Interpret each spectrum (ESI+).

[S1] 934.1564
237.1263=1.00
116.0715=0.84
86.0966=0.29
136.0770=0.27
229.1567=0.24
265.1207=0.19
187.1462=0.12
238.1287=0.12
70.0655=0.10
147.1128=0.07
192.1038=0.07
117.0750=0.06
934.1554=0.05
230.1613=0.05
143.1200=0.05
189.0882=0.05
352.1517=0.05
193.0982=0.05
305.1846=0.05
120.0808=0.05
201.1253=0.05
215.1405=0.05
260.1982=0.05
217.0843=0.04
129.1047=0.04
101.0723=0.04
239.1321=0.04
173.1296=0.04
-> Fragments with one fitting formula: 116.0715 C5H10NO2+, 86.0966 C5H12N+, 70.0655 C4H8N+. RT 4.9 min.

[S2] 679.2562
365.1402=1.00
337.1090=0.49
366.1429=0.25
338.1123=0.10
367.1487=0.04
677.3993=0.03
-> Candidate ion formulas, none certain: C33H43O15+ 0.23; C40H39O10+ 0.11. RT 5.2 min.

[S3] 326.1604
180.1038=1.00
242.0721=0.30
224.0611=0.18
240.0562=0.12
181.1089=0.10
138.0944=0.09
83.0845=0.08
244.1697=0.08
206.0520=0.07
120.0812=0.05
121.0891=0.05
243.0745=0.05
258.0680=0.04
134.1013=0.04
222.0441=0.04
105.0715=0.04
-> Neutral losses: C6H10O4 to 180.1038. Fragments with one fitting formula: 83.0845 C6H11+. RT 5.3 min.

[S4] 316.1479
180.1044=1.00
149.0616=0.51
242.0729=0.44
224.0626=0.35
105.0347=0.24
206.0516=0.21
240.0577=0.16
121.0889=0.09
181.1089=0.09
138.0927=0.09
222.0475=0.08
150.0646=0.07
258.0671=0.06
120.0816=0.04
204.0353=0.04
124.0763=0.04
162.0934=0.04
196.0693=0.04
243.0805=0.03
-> Candidate ion formulas, none certain: C17H19FN3O2+ 0.83. If right, neutral C17H18FN3O2, [M+H]+. Assuming C17H19FN3O2+: assigned ions: 258.0671 C13H9FN3O2+, 242.0729 C13H9FN3O+, 149.0616 C9H9O2+. RT 5.4 min.

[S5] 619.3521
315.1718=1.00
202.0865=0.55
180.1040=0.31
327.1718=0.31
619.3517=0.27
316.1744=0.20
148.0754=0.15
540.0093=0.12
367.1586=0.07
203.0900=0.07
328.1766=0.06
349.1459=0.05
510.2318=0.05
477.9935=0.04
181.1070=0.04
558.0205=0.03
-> Likely Stercobilinogen, CCC1C(=O)NC(Cc2[nH]c(Cc3[nH]c(CC4NC(=O)C(C)C4CC)c(C)c3CCC(=O)O)c(CCC(=O)O)c2C)C1C (C33H48N4O6, [M+Na]+). Confidence 0.70. RT 5.4 min.
Chance of each structure for C33H48N4O6 [M+Na]+: Stercobilinogen, CCC1C(=O)NC(Cc2[nH]c(Cc3[nH]c(CC4NC(=O)C(C)C4CC)c(C)c3CCC(=O)O)c(CCC(=O)O)c2C)C1C, p=70%; something else, p=30%
Peak assignments: 148.0754: C9H10NO+; 180.1040: C10H14NO2+; 202.0865: C12H12NO2+; 619.3517: C33H48N4NaO6+ (precursor)

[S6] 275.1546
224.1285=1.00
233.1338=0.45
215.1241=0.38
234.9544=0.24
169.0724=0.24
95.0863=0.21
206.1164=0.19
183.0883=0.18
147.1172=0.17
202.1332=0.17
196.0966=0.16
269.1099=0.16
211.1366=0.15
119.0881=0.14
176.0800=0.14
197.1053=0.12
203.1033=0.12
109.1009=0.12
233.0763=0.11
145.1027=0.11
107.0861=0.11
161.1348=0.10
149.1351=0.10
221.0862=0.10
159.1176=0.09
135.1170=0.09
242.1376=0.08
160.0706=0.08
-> Neutral losses: CH2O2 + H2O to 211.1366, C6H6 to 197.1053. Fragments with one fitting formula: 95.0863 C7H11+. RT 5.7 min.

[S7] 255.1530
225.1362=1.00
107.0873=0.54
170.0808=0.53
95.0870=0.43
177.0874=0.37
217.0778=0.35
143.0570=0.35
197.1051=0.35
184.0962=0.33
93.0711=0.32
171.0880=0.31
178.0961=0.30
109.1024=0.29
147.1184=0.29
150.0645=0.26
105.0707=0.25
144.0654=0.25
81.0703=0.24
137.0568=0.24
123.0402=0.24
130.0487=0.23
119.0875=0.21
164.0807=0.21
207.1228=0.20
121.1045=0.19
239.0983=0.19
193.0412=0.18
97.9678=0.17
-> Fragments with one fitting formula: 109.1024 C8H13+, 107.0873 C8H11+, 95.0870 C7H11+, 93.0711 C7H9+. RT 5.9 min.

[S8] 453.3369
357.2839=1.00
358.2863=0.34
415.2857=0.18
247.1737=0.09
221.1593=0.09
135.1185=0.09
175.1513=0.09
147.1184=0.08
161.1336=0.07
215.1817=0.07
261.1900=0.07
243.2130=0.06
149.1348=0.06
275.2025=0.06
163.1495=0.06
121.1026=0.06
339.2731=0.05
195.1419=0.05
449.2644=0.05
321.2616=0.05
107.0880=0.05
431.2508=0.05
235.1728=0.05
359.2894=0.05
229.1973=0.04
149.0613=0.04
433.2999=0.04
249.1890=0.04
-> Fragments with one fitting formula: 163.1495 C12H19+, 135.1185 C10H15+, 121.1026 C9H13+. RT 6.0 min.

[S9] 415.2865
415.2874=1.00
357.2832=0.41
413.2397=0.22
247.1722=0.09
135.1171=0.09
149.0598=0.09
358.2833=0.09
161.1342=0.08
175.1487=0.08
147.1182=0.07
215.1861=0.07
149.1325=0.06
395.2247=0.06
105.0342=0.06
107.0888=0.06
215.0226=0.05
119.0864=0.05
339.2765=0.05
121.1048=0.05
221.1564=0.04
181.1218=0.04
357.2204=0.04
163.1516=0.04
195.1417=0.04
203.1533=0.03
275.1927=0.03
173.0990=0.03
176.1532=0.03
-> Ion formula probably C24H40NaO4+. Likely class: Steroids and steroid derivatives. Confidence 0.66. RT 6.0 min.
Peak assignments: 105.0342: C7H5O+; 119.0864: C9H11+; 135.1171: C10H15+; 147.1182: C11H15+; 149.0598: C9H9O2+; 149.1325: C11H17+; 161.1342: C12H17+; 175.1487: C13H19+; 221.1564: C14H21O2+; 247.1722: C16H23O2+; 357.2832: C24H37O2+

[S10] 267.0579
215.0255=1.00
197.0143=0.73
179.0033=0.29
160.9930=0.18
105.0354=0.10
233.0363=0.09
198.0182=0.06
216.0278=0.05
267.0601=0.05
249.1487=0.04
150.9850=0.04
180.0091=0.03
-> Unassigned. RT 6.0 min.

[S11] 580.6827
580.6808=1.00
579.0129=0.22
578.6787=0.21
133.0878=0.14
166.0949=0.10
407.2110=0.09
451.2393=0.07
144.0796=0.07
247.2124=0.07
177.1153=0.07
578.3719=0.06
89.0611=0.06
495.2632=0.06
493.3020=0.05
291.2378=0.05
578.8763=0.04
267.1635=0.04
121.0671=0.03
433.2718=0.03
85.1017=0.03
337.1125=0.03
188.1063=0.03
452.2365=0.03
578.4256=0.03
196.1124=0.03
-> Fragments with one fitting formula: 89.0611 C4H9O2+, 85.1017 C6H13+. RT 6.9 min.

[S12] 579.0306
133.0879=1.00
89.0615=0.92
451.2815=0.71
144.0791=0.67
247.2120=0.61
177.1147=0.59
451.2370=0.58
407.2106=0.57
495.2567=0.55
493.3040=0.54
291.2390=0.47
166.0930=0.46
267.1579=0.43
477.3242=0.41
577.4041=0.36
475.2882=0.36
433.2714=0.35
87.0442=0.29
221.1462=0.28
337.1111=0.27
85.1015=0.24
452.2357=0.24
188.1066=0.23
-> Fragments with one fitting formula: 89.0615 C4H9O2+, 87.0442 C4H7O2+, 85.1015 C6H13+. RT 6.9 min.

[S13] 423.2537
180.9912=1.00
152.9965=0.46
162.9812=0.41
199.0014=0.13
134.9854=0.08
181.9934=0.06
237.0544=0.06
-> Likely formula C20H39O7P ([M+H]+, ion C20H40O7P+). A better scan would help confirm this. Confidence 0.78. RT 7.5 min.
Chance of each structure for C20H39O7P [M+H]+: dibutyl 2-dibutoxyphosphorylbutanedioate, CCCCOC(=O)CC(C(=O)OCCCC)P(=O)(OCCCC)OCCCC, p=45%; something else, p=55%
Peak assignments: 134.9854: C3H4O4P+; 152.9965: C3H6O5P+; 180.9912: C4H6O6P+; 237.0544: C8H14O6P+

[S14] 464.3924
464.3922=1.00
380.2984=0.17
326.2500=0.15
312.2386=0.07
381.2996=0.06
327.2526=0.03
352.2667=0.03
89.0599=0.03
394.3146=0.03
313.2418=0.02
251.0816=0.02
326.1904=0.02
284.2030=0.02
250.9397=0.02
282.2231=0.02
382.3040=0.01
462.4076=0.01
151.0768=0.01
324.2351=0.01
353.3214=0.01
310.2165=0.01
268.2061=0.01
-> Likely formula C32H49NO ([M+H]+, ion C32H50NO+). Confidence 0.72. RT 7.5 min.
Peak assignments: 268.2061: C19H26N+; 282.2231: C20H28N+; 284.2030: C19H26NO+; 310.2165: C21H28NO+; 324.2351: C22H30NO+; 326.2500: C22H32NO+; 352.2667: C24H34NO+; 353.3214: C26H41+; 380.2984: C26H38NO+; 394.3146: C27H40NO+; 464.3922: C32H50NO+ (precursor)

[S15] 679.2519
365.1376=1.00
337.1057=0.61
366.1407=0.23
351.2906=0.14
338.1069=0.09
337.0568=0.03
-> Candidate ion formulas, none certain: C40H39O10+ 0.30. RT 8.4 min.

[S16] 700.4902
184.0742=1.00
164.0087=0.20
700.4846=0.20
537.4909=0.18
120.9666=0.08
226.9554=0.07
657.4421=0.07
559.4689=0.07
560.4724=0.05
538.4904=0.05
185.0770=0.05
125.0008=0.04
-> Ion formula probably C36H72NNaO8P+. Likely class: Glycerophospholipids. Confidence 0.74. RT 8.9 min.
Peak assignments: 164.0087: C2H8NNaO4P+; 559.4689: C34H64NaO4+; 560.4724: C35H62NO4+; 657.4421: C34H67NaO8P+; 700.4846: C36H72NNaO8P+ (precursor)

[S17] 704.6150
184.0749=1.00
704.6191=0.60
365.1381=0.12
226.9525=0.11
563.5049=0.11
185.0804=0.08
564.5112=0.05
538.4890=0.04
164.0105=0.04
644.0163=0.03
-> Candidate ion formulas, none certain: C44H82NO5+ 0.17. RT 9.2 min.

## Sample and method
Source: Homo sapiens
Mass spectrometer: impact
Preparation in this study: C18 reversed-phase UHPLC on a Bruker Maxis Impact, positive polarity LC-MS/MS. Solvent blanks, standard mixes and swab blanks run alongside samples.
Sample: material: Urine; method: C18 RP-UHPLC, positive mode, Bruker Maxis Impact
Project: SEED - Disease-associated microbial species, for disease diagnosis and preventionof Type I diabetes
